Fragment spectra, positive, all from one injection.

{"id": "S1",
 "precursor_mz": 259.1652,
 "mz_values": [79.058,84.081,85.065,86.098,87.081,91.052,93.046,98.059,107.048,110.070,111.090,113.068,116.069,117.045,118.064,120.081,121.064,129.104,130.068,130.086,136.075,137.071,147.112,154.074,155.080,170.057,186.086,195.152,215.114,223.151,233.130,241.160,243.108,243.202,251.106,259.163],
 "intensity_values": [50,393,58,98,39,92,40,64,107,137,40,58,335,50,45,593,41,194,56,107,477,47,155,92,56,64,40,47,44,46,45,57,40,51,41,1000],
 "annotation": ["","C5H10N+ loss of C7H13NO4","C5H9O+ loss of C7H14N2O3","","C5H11O+ loss of C7H12N2O3","","C5H5N2+ loss of C7H18O4","C5H8NO+ loss of C7H15NO3","C7H7O+ loss of C5H16N2O3","","","","","C7H5N2+ loss of C5H18O4","","C8H10N+ loss of C4H13NO4","C8H9O+ loss of C4H14N2O3","","","C6H12NO2+ loss of C6H11NO2","C8H10NO+ loss of C4H13NO3","C7H9N2O+ loss of C5H14O3","C6H15N2O2+ loss of C6H8O2","C7H10N2O2+•","C7H11N2O2+ loss of C5H12O2","C8H10O4+•","","","","","","","","","","precursor"]}
Tentative composition C12H23N2O4+. Estimated probability 0.60. Observed at 104 s.
Possible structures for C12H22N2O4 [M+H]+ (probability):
  N6-Cyclopentyloxycarbon-yl-lysine (Cyc), NC(CCCCNC(=O)OC1CCCC1)C(=O)O: 0.29
  other: 0.71

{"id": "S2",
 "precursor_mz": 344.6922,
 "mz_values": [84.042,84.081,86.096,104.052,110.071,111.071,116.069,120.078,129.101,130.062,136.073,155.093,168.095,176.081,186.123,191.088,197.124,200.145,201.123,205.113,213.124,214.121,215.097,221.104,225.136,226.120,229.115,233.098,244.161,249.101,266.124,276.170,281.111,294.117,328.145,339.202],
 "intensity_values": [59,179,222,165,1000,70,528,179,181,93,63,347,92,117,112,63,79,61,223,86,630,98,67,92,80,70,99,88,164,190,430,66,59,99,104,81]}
Low-mass fragments fit 86.096 C5H12N+, 84.081 C5H10N+. Commonly read as 86.096 (leucine or isoleucine immonium), 84.081 (lysine or pipecolate immonium), though other structures fit. Observed at 104 s.

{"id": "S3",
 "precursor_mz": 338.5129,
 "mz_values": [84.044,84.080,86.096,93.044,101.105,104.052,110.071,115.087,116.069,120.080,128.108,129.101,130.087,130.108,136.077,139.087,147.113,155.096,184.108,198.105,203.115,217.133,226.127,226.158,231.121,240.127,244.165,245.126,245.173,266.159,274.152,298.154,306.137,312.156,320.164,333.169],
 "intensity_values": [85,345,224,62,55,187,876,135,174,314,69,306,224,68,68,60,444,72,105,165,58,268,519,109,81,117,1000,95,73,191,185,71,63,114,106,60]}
Low-mass fragments fit 130.087 C6H12NO2+, 128.108 C7H14NO+, 116.069 C5H10NO2+, 115.087 C5H11N2O+, 93.044 C5H5N2+, 86.096 C5H12N+, 84.080 C5H10N+, 84.044 C4H6NO+. Commonly read as 86.096 (leucine or isoleucine immonium), 84.080 (lysine or pipecolate immonium), though other structures fit. Observed at 105 s.

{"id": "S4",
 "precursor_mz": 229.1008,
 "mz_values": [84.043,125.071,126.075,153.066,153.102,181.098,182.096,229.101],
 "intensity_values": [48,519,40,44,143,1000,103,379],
 "annotation": ["C4H6NO+ loss of C6H11NOS","C6H9N2O+ loss of C4H8OS","","C7H9N2O2+ loss of C3H8S","C8H13N2O+ loss of C2H4OS","C9H13N2O2+ loss of CH4S","","precursor"]}
[M+H]+ of C10H16N2O2S; a weak lead is cyclo(methionylpropyl), CSCCC1NC(=O)C2CCCN2C1=O or something close to it. Estimated probability 0.60. Observed at 106 s.
Possible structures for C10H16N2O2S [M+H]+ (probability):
  cyclo(methionylpropyl), CSCCC1NC(=O)C2CCCN2C1=O: 0.60
  other: 0.40

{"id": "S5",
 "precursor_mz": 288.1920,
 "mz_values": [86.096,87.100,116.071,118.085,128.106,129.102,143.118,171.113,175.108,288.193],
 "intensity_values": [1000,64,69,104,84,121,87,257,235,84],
 "annotation": ["C5H12N+","","C5H10NO2+ loss of C8H16N2O2","C5H12NO2+ loss of C8H14N2O2","C7H14NO+ loss of C6H12N2O3","C6H13N2O+ loss of C7H13NO3","C7H15N2O+ loss of C6H11NO3","C8H15N2O2+ loss of C5H11NO2","C7H15N2O3+ loss of C6H11NO","precursor"]}
[M+H]+ of C13H25N3O4; a weak lead is Ile-Gly-Val, CCC(C)C(N)C(=O)NCC(=O)NC(C(=O)O)C(C)C or something close to it. Estimated probability 0.55. Observed at 109 s.
Possible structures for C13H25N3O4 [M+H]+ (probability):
  Ile-Gly-Val, CCC(C)C(N)C(=O)NCC(=O)NC(C(=O)O)C(C)C: 0.55
  Leu-Gly-Val, CC(C)CC(N)C(=O)NCC(=O)NC(C(=O)O)C(C)C: 0.06
  other: 0.39

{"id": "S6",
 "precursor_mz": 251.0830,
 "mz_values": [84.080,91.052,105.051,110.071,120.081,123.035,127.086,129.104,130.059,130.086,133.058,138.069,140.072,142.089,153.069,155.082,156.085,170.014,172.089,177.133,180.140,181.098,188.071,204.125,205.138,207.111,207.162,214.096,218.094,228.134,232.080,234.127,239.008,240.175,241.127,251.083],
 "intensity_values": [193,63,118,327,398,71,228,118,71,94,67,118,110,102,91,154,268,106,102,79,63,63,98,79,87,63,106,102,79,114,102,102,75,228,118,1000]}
Composition C10H16N2NaO2S+; not identified further. This ion alone may not settle the call. Observed at 111 s.

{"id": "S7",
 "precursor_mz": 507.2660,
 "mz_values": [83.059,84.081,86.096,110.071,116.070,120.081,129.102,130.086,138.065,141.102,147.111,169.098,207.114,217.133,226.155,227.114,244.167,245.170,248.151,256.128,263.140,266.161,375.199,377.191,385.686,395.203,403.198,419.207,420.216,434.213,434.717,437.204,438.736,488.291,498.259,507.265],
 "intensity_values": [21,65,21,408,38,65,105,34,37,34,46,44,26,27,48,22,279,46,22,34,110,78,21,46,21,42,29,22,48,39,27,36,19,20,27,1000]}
Low-mass fragments fit 147.111 C6H15N2O2+, 120.081 C8H10N+, 116.070 C5H10NO2+, 86.096 C5H12N+, 84.081 C5H10N+. Commonly read as 120.081 (phenylalanine immonium), 84.081 (lysine or pipecolate immonium), though other structures fit. Observed at 112 s.

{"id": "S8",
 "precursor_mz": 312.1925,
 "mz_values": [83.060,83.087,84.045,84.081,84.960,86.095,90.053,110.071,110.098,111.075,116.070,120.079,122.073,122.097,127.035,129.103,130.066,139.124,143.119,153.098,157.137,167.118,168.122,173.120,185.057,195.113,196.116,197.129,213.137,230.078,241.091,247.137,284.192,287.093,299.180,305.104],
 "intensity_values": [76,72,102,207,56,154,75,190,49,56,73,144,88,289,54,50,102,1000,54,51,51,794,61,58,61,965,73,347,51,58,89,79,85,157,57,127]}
Low-mass fragments fit 167.118 C9H15N2O+, 143.119 C7H15N2O+, 139.124 C8H15N2+, 129.103 C6H13N2O+, 122.097 C8H12N+, 116.070 C5H10NO2+, 84.081 C5H10N+, 84.045 C4H6NO+, 83.060 C4H7N2+. Commonly read as 84.081 (lysine or pipecolate immonium), though other structures fit. Formula candidates: C15H26N3O4+ (score 0.14, explains 68%). Observed at 115 s.

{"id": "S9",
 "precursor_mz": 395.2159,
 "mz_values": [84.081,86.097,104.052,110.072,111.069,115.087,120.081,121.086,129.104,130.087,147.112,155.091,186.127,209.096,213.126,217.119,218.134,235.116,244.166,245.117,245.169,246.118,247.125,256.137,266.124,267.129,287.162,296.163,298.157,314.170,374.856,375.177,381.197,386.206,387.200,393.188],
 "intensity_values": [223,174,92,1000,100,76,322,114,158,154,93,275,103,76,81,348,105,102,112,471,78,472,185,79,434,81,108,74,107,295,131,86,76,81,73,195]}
Low-mass fragments fit 147.112 C6H15N2O2+, 130.087 C6H12NO2+, 120.081 C8H10N+, 115.087 C5H11N2O+, 86.097 C5H12N+, 84.081 C5H10N+. Commonly read as 120.081 (phenylalanine immonium), 86.097 (leucine or isoleucine immonium), 84.081 (lysine or pipecolate immonium), though other structures fit. Observed at 115 s.

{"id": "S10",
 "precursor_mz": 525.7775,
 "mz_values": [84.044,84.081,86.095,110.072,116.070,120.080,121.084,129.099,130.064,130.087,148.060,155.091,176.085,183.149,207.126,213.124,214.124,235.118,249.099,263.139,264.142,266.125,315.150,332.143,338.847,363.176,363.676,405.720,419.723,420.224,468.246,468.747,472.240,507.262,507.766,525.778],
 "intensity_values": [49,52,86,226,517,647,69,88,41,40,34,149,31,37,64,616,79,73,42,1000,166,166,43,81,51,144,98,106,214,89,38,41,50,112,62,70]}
Low-mass fragments fit 116.070 C5H10NO2+, 84.081 C5H10N+. Observed at 116 s.

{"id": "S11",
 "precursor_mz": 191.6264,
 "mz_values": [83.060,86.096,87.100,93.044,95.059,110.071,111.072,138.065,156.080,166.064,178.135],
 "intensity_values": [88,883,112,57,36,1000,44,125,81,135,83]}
Not annotated. Observed at 118 s.

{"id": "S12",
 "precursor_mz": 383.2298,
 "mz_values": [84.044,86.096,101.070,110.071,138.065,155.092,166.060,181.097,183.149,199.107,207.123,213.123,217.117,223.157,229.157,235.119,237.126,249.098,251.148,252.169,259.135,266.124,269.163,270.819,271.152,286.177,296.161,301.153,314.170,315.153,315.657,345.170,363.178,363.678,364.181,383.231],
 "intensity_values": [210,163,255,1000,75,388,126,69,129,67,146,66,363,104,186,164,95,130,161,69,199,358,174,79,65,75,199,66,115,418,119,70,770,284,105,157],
 "annotation": ["C4H6NO+","C5H12N+","C4H9N2O+","C5H8N3+","C6H8N3O+","C6H11N4O+","C7H8N3O2+","C9H13N2O2+","C10H19N2O+","C9H15N2O3+ loss of C9H16N2O2","","C10H17N2O3+ loss of C8H14N2O2","C9H17N2O4+ loss of C9H14N2O","C13H21NO2+•","","C11H15N4O2+ loss of C7H16O3","","C13H15NO4+•","C12H19N4O2+ loss of C6H12O3","C13H22N3O2+ loss of C5H9NO3","","C13H18N2O4+•","C17H21N2O+ loss of CH10N2O4","","","C13H24N3O4+ loss of C5H7NO","C14H22N3O4+ loss of C4H9NO","C17H21N2O3+ loss of CH10N2O2","C14H24N3O5+ loss of C4H7N","","","","","","","precursor"]}
C18H31N4O5+; most likely C18H30N4O5 as [M+H]+. No structure assigned. A better scan would help confirm this. Estimated probability 0.80. Observed at 118 s.
Possible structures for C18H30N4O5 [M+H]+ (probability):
  CC(C)CC(NC(=O)C1CCCN1C(=O)CNC(=O)C1CCCN1)C(=O)O (in silico): 0.06
  CCC(C)C(NC(=O)C1CCCN1C(=O)CNC(=O)C1CCCN1)C(=O)O (in silico): 0.06
  other: 0.88

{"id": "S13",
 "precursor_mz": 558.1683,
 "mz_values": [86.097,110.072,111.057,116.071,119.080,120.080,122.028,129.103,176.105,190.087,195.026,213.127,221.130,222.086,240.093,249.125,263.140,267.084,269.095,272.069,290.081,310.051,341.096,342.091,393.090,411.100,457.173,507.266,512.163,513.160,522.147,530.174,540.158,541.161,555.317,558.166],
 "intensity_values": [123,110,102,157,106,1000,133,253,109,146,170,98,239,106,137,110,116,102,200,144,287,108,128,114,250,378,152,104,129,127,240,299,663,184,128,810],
 "annotation": ["C5H12N+","C5H8N3+","","C5H10NO2+","","C8H10N+","C3H8NO2S+","C6H13N2O+","","C11H12NO2+","","C15H17O+","","C10H12N3O3+","","","C14H19N2O3+","","","","","","","","","","","","C21H30N5O6S2+ loss of CH2O2","","C22H28N5O6S2+ loss of 2 H2O","C21H32N5O7S2+ loss of CO","C22H30N5O7S2+ loss of H2O","","","precursor"]}
C22H32N5O8S2+; most likely C22H31N5O8S2 as [M+H]+. No structure assigned. Estimated probability 0.83. Observed at 118 s.

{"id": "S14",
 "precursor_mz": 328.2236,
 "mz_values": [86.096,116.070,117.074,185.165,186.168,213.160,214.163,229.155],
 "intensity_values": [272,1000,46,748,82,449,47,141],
 "annotation": ["C5H12N+","C5H10NO2+","","C10H21N2O+ loss of C6H9NO3","","C11H21N2O2+ loss of C5H9NO2","","C11H21N2O3+ loss of C5H9NO"]}
[M+H]+ of C16H29N3O4; a weak lead is Ile-Val-Pro, CCC(C)C(N)C(=O)NC(C(=O)N1CCCC1C(=O)O)C(C)C or something close to it. Class: Carboxylic acids and derivatives. Estimated probability 0.52. Observed at 119 s.
Possible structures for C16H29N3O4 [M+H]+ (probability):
  Val-Leu-Pro, CC(C)CC(NC(=O)C(N)C(C)C)C(=O)N1CCCC1C(=O)O: 0.29
  Val-Ile-Pro, CCC(C)C(NC(=O)C(N)C(C)C)C(=O)N1CCCC1C(=O)O: 0.14
  Ile-Val-Pro, CCC(C)C(N)C(=O)NC(C(=O)N1CCCC1C(=O)O)C(C)C: 0.06
  Leu-Val-Pro, CC(C)CC(N)C(=O)NC(C(=O)N1CCCC1C(=O)O)C(C)C: 0.05
  other: 0.46

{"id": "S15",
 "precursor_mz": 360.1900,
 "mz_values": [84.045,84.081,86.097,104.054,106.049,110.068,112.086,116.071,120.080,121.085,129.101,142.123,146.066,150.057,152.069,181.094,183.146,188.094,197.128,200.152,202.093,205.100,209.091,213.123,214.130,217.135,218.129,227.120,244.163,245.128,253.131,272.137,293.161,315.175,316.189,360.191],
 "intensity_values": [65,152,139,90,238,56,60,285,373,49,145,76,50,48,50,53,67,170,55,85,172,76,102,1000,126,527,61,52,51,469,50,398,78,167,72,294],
 "annotation": ["C4H6NO+","C5H10N+","C5H12N+","","C3H8NO3+","","C5H10N3+","C5H10NO2+","C8H10N+","","C6H13N2O+","C8H16NO+","","","","","","C11H12N2O+•","C10H17N2O2+ loss of C9H9NO2","","","C16H13+ loss of C3H13N3O4","C10H13N2O3+ loss of C9H13NO","C10H17N2O3+ loss of C9H9NO","","C13H17N2O+ loss of C6H9NO3","C12H16N3O+ loss of C7H10O3","","C11H22N3O3+ loss of C8H4O","C14H17N2O2+ loss of C5H9NO2","C16H17N2O+ loss of C3H9NO3","C15H18N3O2+ loss of C4H8O2","","","","precursor"]}
Tentative composition C19H26N3O4+. Estimated probability 0.58. Observed at 119 s.
Possible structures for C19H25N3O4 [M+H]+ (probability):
  Phe-Pro-Pro, NC(Cc1ccccc1)C(=O)N1CCCC1C(=O)N1CCCC1C(=O)O: 0.38
  Pro-Phe-Pro, O=C(NC(Cc1ccccc1)C(=O)N1CCCC1C(=O)O)C1CCCN1: 0.04
  other: 0.58

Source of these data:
Study organism: Homo sapiens
Mass spectrometer: maXis
Setting: anaerobic
Medium: tryptic soy broth
Material: culture supernatant
Method: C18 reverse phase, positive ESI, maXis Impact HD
Extract: SPE, 100% methanol elution
Strain: Bacteroides fragilis CL07T12C05
Dataset: HMP cultures full set
Keywords: bacteria, cultures, gut
